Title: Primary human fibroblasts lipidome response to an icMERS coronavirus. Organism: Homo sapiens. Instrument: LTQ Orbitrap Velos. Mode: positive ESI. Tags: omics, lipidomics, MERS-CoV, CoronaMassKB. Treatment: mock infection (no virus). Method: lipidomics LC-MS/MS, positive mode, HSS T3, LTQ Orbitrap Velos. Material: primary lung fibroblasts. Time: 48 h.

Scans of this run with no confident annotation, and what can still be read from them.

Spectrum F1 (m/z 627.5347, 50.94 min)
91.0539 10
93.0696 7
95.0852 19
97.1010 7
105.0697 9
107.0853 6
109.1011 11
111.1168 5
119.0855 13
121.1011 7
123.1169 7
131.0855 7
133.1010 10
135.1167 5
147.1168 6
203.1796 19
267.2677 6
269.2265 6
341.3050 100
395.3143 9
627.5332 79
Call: Ion formula probably C41H71O4+.
Peak formulas, by exact mass: 91.0539 C7H7+ | 93.0696 C7H9+ | 95.0852 C7H11+ | 97.1010 C7H13+ | 105.0697 C8H9+ | 107.0853 C8H11+ | 109.1011 C8H13+ | 111.1168 C8H15+ | 119.0855 C9H11+ | 121.1011 C9H13+ | 123.1169 C9H15+ | 131.0855 C10H11+ | 133.1010 C10H13+ | 135.1167 C10H15+ | 147.1168 C11H15+ | 203.1796 C15H23+ | 267.2677 C18H35O+ | 269.2265 C20H29+ | 341.3050 C21H41O3+ | 395.3143 C24H43O4+ | 627.5332 C41H71O4+ precursor

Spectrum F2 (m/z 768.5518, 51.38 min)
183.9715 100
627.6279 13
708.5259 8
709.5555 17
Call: Ion formula probably C43H79NO8P+. A better scan would help confirm this. Much of the strong signal is not assigned to this ion.

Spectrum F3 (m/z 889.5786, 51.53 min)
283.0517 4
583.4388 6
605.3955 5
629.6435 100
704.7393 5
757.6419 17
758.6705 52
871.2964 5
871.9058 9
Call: Ion formula probably C47H86O13P+. This ion alone may not settle the call. Much of the strong signal is not assigned to this ion.

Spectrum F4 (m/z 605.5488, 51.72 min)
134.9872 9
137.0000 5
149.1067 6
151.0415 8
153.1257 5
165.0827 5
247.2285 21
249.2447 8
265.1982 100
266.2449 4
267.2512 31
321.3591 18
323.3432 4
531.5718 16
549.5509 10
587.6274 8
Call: Ion formula C39H73O4+; adduct and structure open. A better scan would help confirm this. Much of the strong signal is not assigned to this ion.

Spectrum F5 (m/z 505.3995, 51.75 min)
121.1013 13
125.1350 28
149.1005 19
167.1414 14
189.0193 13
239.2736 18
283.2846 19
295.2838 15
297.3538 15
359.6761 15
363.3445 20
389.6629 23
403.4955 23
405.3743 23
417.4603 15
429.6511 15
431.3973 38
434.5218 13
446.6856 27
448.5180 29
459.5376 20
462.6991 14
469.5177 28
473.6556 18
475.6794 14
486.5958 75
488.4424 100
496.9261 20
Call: Ion formula probably C30H53N2O4+. A better scan would help confirm this. Much of the strong signal is not assigned to this ion.

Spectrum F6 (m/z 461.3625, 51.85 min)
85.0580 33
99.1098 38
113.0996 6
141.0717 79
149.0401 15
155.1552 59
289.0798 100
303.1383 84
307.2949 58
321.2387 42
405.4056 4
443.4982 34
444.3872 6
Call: Ion formula C29H49O4+; adduct and structure open. A better scan would help confirm this. Much of the strong signal is not assigned to this ion.

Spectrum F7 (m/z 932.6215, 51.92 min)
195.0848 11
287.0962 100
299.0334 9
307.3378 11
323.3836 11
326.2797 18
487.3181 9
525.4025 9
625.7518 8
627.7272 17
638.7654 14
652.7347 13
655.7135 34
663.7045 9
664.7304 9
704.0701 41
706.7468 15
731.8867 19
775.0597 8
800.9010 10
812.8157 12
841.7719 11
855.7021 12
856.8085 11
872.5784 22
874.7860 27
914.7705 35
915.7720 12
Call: Tentatively the lipid PI 40:4 (C49H87O13P, [M+NH4]+). Much of the strong signal is not assigned to this ion.

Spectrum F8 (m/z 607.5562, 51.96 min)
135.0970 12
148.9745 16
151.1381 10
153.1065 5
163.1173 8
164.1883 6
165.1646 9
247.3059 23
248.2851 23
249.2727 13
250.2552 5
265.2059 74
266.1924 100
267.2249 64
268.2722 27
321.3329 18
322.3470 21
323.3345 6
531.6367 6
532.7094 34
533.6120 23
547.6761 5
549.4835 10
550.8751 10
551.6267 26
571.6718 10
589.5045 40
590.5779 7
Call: Ion formula probably C39H73O4+. The selected precursor is its M+2 isotope peak.

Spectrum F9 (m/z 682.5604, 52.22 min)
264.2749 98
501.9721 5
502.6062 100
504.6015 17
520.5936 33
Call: Ion formula probably C40H76NO7+. Much of the strong signal is not assigned to this ion.

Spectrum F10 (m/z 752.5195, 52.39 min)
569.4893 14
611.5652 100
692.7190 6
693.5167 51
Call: Ion formula probably C42H75NO8P+. A better scan would help confirm this. Confidence 0.66.
Peak formulas, by exact mass: 611.5652 C41H73NO2+•

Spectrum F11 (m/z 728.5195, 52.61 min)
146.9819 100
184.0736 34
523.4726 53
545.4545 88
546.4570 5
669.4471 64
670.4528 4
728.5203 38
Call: Likely formula C38H76NO8P ([M+Na]+, ion C38H76NNaO8P+). Confidence 0.89.
Peak formulas, by exact mass: 146.9819 C2H5NaO4P+ | 523.4726 C33H63O4+ | 669.4471 C35H67NaO8P+ (C3H9N lost) | 728.5203 C38H76NNaO8P+ precursor

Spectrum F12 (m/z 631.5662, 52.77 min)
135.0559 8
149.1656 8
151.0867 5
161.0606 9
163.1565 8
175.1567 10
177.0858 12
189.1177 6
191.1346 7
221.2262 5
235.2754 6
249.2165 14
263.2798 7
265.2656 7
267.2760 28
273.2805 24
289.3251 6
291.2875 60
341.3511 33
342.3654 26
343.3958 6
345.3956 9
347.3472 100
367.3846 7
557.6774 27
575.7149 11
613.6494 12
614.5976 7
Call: Ion formula C41H75O4+; adduct and structure open. A better scan would help confirm this. Much of the strong signal is not assigned to this ion.

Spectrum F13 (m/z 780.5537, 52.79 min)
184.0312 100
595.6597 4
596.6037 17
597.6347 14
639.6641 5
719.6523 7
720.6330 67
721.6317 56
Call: Ion formula probably C44H79NO8P+. Much of the strong signal is not assigned to this ion.

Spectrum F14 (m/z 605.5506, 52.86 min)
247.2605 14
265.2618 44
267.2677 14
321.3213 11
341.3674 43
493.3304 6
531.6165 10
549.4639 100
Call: Ion formula C39H73O4+; adduct and structure open. A better scan would help confirm this. Much of the strong signal is not assigned to this ion.

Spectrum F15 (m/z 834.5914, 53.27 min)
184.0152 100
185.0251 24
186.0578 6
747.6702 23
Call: Tentatively the lipid PC 40:7 (C48H82NO8P, [M+H]+). The selected precursor is its M+2 isotope peak. Confidence 0.64.

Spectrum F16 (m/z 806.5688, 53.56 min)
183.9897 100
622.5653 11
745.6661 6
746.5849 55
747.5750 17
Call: Ion formula probably C46H81NO8P+. Much of the strong signal is not assigned to this ion.

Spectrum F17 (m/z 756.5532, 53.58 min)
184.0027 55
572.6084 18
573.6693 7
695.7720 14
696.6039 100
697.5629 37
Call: Ion formula probably C42H79NO8P+. A better scan would help confirm this. Much of the strong signal is not assigned to this ion.

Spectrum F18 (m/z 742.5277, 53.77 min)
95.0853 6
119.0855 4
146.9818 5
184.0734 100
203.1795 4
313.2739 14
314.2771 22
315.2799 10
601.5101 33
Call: Precursor loses C2H8NO4P to 601.5101. Small ions: 95.0853 C7H11+.

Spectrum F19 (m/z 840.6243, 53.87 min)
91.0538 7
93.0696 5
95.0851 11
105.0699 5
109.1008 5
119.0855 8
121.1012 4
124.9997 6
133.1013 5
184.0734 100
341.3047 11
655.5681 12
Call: Small ions: 119.0855 C9H11+, 109.1008 C8H13+, 105.0699 C8H9+, 95.0851 C7H11+, 91.0538 C7H7+.
